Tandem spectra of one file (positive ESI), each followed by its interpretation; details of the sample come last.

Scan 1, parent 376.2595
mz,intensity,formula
376.2593,100,C21H34N3O3+ precursor
57.0706,22,C4H9+ (piece *C(C)(C)C)
302.1864,19,C17H24N3O2+ loss of C4H10O
292.2014,10,
293.1852,10,
209.1281,10,C11H17N2O2+
275.1755,6,C16H23N2O2+ (piece *c1cc(NC(=O)C(C)(C)C)cc(NC(=O)C(C)(C)C)c1)
218.1289,3,C12H16N3O+
210.1124,2,C11H16NO3+
219.1112,2,
Assignment: Likely CC(C)(C)C(=O)Nc1cc(NC(=O)C(C)(C)C)cc(NC(=O)C(C)(C)C)c1 (C21H33N3O3, [M+H]+). Retention time: 5.0 min.
Ranked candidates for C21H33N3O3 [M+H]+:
  CC(C)(C)C(=O)Nc1cc(NC(=O)C(C)(C)C)cc(NC(=O)C(C)(C)C)c1: 75%
  other: 25%

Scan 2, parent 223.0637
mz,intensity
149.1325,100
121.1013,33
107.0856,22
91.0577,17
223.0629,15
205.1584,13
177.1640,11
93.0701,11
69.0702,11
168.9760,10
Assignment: Likely metal adduct ion. This scan alone may not settle the call. Retention time: 5.0 min.

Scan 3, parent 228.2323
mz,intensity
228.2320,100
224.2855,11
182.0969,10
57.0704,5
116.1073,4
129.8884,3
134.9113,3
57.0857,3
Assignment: Ion formula probably C14H30NO+. Retention time: 5.0 min.

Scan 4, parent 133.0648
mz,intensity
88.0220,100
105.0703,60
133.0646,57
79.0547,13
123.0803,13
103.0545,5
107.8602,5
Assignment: The ion is C9H9O+. Retention time: 5.1 min.

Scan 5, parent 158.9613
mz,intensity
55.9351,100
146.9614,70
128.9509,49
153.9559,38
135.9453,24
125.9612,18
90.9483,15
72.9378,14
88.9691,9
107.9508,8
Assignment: Likely inorganic or metal-containing ion. Retention time: 5.1 min.

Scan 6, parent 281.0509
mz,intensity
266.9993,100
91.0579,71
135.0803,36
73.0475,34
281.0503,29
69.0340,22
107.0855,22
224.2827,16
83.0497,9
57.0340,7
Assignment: Likely siloxane background ion. Retention time: 5.2 min.

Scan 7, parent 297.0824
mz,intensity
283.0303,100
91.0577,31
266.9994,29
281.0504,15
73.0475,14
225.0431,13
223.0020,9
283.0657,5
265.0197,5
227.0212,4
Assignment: Reads as iron adduct ion (FeC10H25O4S+). Retention time: 5.4 min.

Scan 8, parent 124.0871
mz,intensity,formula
124.0871,100,C6H10N3+ precursor
83.0611,10,C4H7N2+ loss of C2H3N
83.0775,4,
Assignment: The ion is C6H10N3+. This scan alone may not settle the call. Retention time: 5.4 min.

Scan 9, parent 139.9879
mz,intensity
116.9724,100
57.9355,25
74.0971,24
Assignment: Likely inorganic or metal-containing ion. This scan alone may not settle the call. Retention time: 5.4 min.

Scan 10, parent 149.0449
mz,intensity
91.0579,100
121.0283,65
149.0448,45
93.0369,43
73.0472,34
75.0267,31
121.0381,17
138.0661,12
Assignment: No formula scored well. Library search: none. Retention time: 5.6 min.

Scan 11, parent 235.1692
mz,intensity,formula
235.1691,100,C15H23O2+ precursor
57.0706,41,C4H9+ (piece *C(C)(C)C)
179.1067,34,C11H15O2+ (piece *c1cc(C=O)cc(C(C)(C)C)c1O)
123.0442,2,C7H7O2+
Assignment: Likely 3,5-Ditert-butyl-4-hydroxybenzaldehyde, CC(C)(C)c1cc(C=O)cc(C(C)(C)C)c1O (C15H22O2, [M+H]+). Retention time: 5.7 min.
Ranked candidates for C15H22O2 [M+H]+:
  3,5-Ditert-butyl-4-hydroxybenzaldehyde, CC(C)(C)c1cc(C=O)cc(C(C)(C)C)c1O: 88%
  3,5-Di-tert-butylsalicylaldehyde, CC(C)(C)c1cc(C=O)c(O)c(C(C)(C)C)c1: 6%
  other: 6%

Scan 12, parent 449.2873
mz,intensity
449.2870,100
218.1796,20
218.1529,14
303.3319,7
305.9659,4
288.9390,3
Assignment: The ion is C24H42NaO6+. Another ion of the same compound would help confirm this. Retention time: 5.7 min.

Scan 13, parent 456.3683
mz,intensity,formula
74.0971,100,C4H12N+
218.7450,11,
57.0705,9,C4H9+
89.9612,4,
108.0723,4,
Assignment: Ion formula probably C26H50NO5+. Retention time: 5.7 min.

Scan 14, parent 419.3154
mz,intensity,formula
71.0861,100,C5H11+
149.0232,80,C8H5O3+
57.0705,56,C4H9+
85.1016,54,C6H13+
218.8023,24,
218.7752,10,
170.2149,5,
303.3167,5,
53.0003,5,
166.1411,5,
Assignment: Likely formula C26H42O4 ([M+H]+, ion C26H43O4+). Retention time: 5.7 min.
Ranked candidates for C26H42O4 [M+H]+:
  Diisononyl phthalate, CC(C)CCCCCCOC(=O)c1ccccc1C(=O)OCCCCCCC(C)C: 30%
  Bis(3,5,5-trimethylhexyl) phthalate, CC(CCOC(=O)c1ccccc1C(=O)OCCC(C)CC(C)(C)C)CC(C)(C)C: 5%
  bis(2,4-dimethylheptyl) benzene-1,2-dicarboxylate, CCCC(C)CC(C)COC(=O)c1ccccc1C(=O)OCC(C)CC(C)CCC: 3%
  other: 62%

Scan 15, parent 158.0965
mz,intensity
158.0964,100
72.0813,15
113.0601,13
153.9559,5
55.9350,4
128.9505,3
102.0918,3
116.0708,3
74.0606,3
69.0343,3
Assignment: Ion formula probably C11H12N+. Possibly formed in the source. Retention time: 5.8 min.

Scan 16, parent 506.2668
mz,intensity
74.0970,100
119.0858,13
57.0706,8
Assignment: Formula candidates: C27H41NO6P+, score 0.57. If right, neutral C27H40NO6P, [M+H]+. Assuming C27H41NO6P+: peaks explained: 119.0858 C9H11+, 74.0970 C4H12N+, 57.0706 C4H9+. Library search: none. Retention time: 5.8 min.

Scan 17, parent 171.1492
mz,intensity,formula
89.0714,100,C3H9N2O+ loss of C6H10
72.0450,91,C3H6NO+ loss of C6H13N
171.1492,87,C9H19N2O+ precursor
83.0860,27,C6H11+ loss of C3H8N2O
100.1126,12,C6H14N+ loss of C3H5NO
55.0549,11,C4H7+
Assignment: Likely formula C9H18N2O ([M+H]+, ion C9H19N2O+). Retention time: 5.8 min.
Ranked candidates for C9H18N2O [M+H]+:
  3-Cyclohexyl-1,1-dimethylurea, CN(C)C(=O)NC1CCCCC1: 28%
  other: 72%

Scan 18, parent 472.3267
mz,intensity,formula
74.0970,100,C4H12N+
222.1906,21,
57.0705,11,C4H9+
434.1927,7,
278.2217,6,
198.8685,6,
257.2784,5,
239.2124,5,
433.1800,5,
Assignment: Ion formula probably C25H46NO7+. Retention time: 5.8 min.

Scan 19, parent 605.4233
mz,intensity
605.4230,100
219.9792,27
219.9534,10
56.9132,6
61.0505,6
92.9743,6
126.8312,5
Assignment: The ion is C30H62NaO10+. Another ion of the same compound would help confirm this. Retention time: 5.8 min.

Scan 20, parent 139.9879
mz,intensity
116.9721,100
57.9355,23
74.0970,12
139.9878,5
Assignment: Likely inorganic or metal-containing ion. Retention time: 5.9 min.

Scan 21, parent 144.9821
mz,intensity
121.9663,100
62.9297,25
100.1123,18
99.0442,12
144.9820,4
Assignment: Likely inorganic or metal-containing ion. Retention time: 5.9 min.

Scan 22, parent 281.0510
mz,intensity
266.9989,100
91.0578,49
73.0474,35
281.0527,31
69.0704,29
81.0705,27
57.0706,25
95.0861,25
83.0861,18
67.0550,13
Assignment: Likely siloxane background ion. Retention time: 5.9 min.

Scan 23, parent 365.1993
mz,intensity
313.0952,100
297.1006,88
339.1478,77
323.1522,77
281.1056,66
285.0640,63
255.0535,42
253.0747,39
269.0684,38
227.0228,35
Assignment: Reads as iron adduct ion (FeC16H37O5+). Retention time: 5.9 min.

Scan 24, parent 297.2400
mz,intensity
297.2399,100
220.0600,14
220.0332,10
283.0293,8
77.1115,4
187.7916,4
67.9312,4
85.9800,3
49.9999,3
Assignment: Likely siloxane background ion. This scan alone may not settle the call. Retention time: 5.9 min.

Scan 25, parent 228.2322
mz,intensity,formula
228.2323,100,C14H30NO+ precursor
182.0959,7,
57.0706,6,C4H9+
60.0450,5,C2H6NO+
116.1077,5,C6H14NO+
95.0859,4,C7H11+
Assignment: The ion is C14H30NO+. Retention time: 6.0 min.

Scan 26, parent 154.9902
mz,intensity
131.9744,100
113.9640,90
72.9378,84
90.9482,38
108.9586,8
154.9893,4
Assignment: Likely inorganic or metal-containing ion. Retention time: 6.0 min.

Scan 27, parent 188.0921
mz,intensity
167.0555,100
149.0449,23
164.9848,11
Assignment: Likely siloxane background ion. Retention time: 6.1 min.

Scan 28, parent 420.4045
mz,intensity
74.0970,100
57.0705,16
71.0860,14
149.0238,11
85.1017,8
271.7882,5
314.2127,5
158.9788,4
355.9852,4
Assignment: By mass alone: 85.1017 C6H13+, 74.0970 C4H12N+, 71.0860 C5H11+. No formula scored well. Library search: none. Retention time: 6.1 min.

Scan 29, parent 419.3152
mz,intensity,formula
71.0861,100,C5H11+
149.0233,80,C8H5O3+
85.1017,55,C6H13+
57.0705,53,C4H9+
219.7719,30,
219.7982,14,
265.9254,8,
220.7469,7,
199.7907,6,
Assignment: Likely formula C26H42O4 ([M+H]+, ion C26H43O4+). Retention time: 6.2 min.
Ranked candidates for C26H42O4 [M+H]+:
  Diisononyl phthalate, CC(C)CCCCCCOC(=O)c1ccccc1C(=O)OCCCCCCC(C)C: 30%
  Bis(3,5,5-trimethylhexyl) phthalate, CC(CCOC(=O)c1ccccc1C(=O)OCCC(C)CC(C)(C)C)CC(C)(C)C: 5%
  bis(2,4-dimethylheptyl) benzene-1,2-dicarboxylate, CCCC(C)CC(C)COC(=O)c1ccccc1C(=O)OCC(C)CC(C)CCC: 3%
  other: 62%

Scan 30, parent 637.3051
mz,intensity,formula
581.2424,100,C29H43O8P2+ loss of C4H8
337.0234,79,C11H15O8P2+
525.1799,61,C25H35O8P2+
57.0706,44,C4H9+
393.0860,41,C15H23O8P2+
83.0496,32,C5H7O+
147.1169,30,C11H15+
469.1179,18,C21H27O8P2+
239.0461,13,
637.3073,10,C33H51O8P2+ precursor
Assignment: [M+H]+ of C33H50O8P2; best candidate, uncertain: CC(C)(C)c1ccc(OP2(=O)OCC3(CO2)COP(=O)(Oc2ccc(C(C)(C)C)cc2C(C)(C)C)OC3)c(C(C)(C)C)c1. Class: Organic phosphoric acids and derivatives. Retention time: 6.2 min.
Ranked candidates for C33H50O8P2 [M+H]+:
  CC(C)(C)c1ccc(OP2(=O)OCC3(CO2)COP(=O)(Oc2ccc(C(C)(C)C)cc2C(C)(C)C)OC3)c(C(C)(C)C)c1: 65%
  other: 35%

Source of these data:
The study covers: Botrytis cinerea, Bacillus subtilis
Instrument: Q Exactive HF
Study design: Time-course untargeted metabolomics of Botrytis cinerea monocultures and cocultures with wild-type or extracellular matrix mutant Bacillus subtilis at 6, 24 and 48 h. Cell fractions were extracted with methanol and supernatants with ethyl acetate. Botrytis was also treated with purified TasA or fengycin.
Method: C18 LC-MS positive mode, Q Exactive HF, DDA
Study: Botrytis-Bacillus - Interaction
